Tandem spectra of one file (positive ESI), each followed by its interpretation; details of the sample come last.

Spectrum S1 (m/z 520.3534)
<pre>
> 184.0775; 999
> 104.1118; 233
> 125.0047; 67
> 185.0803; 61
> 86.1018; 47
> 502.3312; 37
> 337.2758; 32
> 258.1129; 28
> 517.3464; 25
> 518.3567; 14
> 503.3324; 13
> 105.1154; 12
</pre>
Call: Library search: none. Ranked ion formulas (unconfirmed): C30H51NO4P+ (61% of fragment height). The first would be C30H50NO4P as [M+H]+. It comes off at 6.5 min.

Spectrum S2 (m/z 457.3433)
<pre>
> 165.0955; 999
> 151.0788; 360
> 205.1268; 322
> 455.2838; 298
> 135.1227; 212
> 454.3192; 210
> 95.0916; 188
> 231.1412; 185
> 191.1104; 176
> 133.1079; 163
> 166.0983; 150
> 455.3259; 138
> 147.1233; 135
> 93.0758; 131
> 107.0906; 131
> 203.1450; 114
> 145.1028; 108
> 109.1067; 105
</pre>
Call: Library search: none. No formula scored well. By mass alone: 145.1028 C11H13+. It comes off at 6.9 min.

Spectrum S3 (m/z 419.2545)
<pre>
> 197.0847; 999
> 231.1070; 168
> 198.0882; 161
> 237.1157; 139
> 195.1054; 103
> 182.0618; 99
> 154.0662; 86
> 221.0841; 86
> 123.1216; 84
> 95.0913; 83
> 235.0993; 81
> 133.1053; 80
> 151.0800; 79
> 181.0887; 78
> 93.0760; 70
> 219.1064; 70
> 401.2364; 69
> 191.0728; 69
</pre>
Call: Best ion formula, uncertain: C18H35N4O7+. This spectrum alone may not be enough to confirm it. (p = 0.56). It comes off at 6.9 min.
Peaks: 154.0662: C11H8N+; 181.0887: C10H13O3+; 182.0618: C12H8NO+; 191.0728: C11H11O3+

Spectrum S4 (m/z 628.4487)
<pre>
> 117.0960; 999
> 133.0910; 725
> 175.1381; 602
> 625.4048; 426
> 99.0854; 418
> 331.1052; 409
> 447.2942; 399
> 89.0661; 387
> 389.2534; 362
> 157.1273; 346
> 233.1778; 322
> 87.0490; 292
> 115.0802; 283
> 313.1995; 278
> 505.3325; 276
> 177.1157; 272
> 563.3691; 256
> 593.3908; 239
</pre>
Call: Reads as siloxane background ion. This scan alone may not settle the call. (p = 0.87). It comes off at 9.0 min.

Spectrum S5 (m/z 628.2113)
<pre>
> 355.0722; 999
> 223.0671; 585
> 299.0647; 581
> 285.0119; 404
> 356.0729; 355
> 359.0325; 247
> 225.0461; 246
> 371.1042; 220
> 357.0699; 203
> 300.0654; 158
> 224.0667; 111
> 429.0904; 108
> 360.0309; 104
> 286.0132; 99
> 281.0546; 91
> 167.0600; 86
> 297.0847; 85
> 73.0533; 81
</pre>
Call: Reads as siloxane background ion. (p = 0.95). It comes off at 9.0 min.

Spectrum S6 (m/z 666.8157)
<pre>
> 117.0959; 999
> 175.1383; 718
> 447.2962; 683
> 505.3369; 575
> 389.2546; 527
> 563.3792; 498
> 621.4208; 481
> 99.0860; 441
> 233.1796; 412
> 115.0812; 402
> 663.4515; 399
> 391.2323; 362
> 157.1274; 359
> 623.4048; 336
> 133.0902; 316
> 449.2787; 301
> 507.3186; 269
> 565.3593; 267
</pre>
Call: Reads as inorganic or metal-containing ion. This scan alone may not settle the call. (p = 0.74). It comes off at 10.1 min.

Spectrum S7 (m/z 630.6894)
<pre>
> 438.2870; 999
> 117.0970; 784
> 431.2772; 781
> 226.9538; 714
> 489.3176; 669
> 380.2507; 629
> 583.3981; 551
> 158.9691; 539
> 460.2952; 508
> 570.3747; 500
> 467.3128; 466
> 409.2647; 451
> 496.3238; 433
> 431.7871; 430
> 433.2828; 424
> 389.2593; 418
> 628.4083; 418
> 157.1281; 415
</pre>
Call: Reads as inorganic or metal-containing ion. This scan alone may not settle the call. (p = 0.77). It comes off at 11.6 min.

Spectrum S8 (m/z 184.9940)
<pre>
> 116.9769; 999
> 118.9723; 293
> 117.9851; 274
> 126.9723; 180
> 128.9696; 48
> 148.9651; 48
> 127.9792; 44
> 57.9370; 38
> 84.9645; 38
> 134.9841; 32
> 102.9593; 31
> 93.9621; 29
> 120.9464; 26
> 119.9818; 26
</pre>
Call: Reads as inorganic or metal-containing ion. (p = 0.80). It comes off at 12.4 min.

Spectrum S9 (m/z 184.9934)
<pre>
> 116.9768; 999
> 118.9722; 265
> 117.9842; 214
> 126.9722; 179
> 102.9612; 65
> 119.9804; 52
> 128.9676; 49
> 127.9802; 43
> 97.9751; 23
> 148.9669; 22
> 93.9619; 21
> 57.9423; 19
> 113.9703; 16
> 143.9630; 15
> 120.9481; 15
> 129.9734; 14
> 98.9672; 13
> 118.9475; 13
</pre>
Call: Reads as inorganic or metal-containing ion. (p = 0.80). It comes off at 12.4 min.

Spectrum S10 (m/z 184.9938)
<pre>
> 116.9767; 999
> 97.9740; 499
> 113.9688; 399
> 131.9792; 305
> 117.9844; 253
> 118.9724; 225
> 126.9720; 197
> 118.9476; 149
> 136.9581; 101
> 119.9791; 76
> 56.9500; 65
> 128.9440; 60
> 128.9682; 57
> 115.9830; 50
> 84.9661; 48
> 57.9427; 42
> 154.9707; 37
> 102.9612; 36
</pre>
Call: Reads as inorganic or metal-containing ion. (p = 0.80). It comes off at 12.5 min.

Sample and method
Sample origin: Mus musculus
Mass spectrometer: impact
Study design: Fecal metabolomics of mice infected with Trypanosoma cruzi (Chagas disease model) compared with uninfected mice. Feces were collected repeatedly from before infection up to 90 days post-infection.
Latitude and longitude as deposited: 32.84 N, 117.26 W
Health: healthy
Infection phase: post
Extract: 50% methanol
Method: LC-MS C18 positive ESI, maXis Impact
Time: day 3 post-infection
Material: feces
Treatment: uninfected control
